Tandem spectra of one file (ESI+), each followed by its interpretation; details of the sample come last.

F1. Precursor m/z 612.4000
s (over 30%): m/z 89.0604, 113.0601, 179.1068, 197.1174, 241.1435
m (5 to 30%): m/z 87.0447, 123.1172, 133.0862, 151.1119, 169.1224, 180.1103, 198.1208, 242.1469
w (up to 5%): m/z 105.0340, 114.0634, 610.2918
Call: Fragments with one fitting formula: 123.1172 C9H15+, 113.0601 C6H9O2+, 89.0604 C4H9O2+, 87.0447 C4H7O2+. tR 11.3 min.

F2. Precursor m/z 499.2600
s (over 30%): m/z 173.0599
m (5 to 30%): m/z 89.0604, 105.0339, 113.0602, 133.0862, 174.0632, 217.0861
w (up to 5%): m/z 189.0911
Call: Fragments with one fitting formula: 113.0602 C6H9O2+, 89.0604 C4H9O2+. Candidate ion formulas, none certain: C31H35N2O4+ (score 0.27, explains 96%). tR 11.4 min.

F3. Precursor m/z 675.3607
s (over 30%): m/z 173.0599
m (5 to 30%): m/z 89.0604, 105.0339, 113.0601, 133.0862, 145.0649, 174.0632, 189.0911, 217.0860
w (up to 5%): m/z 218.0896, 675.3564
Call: Fragments with one fitting formula: 113.0601 C6H9O2+, 89.0604 C4H9O2+. tR 11.4 min.

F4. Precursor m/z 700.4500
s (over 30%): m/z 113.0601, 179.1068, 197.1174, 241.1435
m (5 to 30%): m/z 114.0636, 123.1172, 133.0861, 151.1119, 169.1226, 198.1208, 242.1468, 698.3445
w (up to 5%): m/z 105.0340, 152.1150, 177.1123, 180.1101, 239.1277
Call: Fragments with one fitting formula: 123.1172 C9H15+, 113.0601 C6H9O2+. tR 11.3 min.

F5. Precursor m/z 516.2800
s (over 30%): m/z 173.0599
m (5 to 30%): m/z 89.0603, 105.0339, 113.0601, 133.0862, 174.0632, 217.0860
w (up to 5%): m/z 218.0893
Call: Fragments with one fitting formula: 113.0601 C6H9O2+, 89.0603 C4H9O2+. tR 11.3 min.

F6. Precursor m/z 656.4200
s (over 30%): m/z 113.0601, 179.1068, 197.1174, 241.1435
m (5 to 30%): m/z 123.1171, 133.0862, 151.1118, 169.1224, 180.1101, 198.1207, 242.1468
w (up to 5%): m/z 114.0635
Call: Fragments with one fitting formula: 123.1171 C9H15+, 113.0601 C6H9O2+. tR 11.3 min.

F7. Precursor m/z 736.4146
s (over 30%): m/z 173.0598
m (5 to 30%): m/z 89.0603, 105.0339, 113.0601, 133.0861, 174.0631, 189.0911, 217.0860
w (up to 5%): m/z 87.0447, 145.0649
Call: Fragments with one fitting formula: 113.0601 C6H9O2+, 89.0603 C4H9O2+. tR 11.4 min.

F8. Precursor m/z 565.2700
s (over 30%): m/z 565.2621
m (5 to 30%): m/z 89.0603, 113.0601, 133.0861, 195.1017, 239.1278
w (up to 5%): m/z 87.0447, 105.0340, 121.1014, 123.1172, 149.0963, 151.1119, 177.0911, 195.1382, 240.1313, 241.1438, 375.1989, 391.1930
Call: Fragments with one fitting formula: 123.1172 C9H15+, 121.1014 C9H13+, 113.0601 C6H9O2+, 89.0603 C4H9O2+, 87.0447 C4H7O2+. tR 11.4 min.

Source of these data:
Source: Theonella swinhoei
Mass spectrometer: Q Exactive
Sample: strain: yellow chemotype
Dataset: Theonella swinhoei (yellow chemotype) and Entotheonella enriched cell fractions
